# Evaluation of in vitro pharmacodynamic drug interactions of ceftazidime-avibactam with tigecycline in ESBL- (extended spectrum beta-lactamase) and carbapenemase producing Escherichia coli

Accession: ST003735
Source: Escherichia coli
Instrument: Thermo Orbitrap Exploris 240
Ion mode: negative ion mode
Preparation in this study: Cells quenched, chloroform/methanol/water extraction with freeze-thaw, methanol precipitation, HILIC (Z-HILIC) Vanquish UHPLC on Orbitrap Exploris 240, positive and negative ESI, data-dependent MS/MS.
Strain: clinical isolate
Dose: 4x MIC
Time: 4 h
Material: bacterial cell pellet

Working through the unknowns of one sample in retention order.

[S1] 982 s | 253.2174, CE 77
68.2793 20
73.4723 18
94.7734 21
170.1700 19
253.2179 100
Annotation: The ion is C16H29O2-. This scan alone may not settle the call. The spectrum may be mixed.

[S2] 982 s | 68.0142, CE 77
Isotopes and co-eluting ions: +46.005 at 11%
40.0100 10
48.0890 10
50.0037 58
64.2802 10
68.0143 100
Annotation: Likely formula C3H3NO ([M-H]-, ion C3H2NO-). Estimated probability 0.90.
Peaks:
- m/z 50.0037 C3N- (H2O lost)
- m/z 68.0143 C3H2NO- precursor

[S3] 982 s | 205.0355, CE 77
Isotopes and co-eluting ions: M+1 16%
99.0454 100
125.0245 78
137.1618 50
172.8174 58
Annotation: Likely formula C7H10O7 ([M-H]-, ion C7H9O7-). Estimated probability 0.84.
Candidates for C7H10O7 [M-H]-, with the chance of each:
- Homocitric acid, O=C(O)CCC(O)(CC(=O)O)C(=O)O 0.37
- 3-(carboxymethyl)-3-hydroxypentanedioic acid, O=C(O)CC(O)(CC(=O)O)CC(=O)O 0.18
- 2-methylisocitrate, CC(O)(C(=O)O)C(CC(=O)O)C(=O)O 0.13
- something else 0.32
Peaks:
- m/z 99.0454 C5H7O2-
- m/z 125.0245 C6H5O3- (CH4O4 lost)
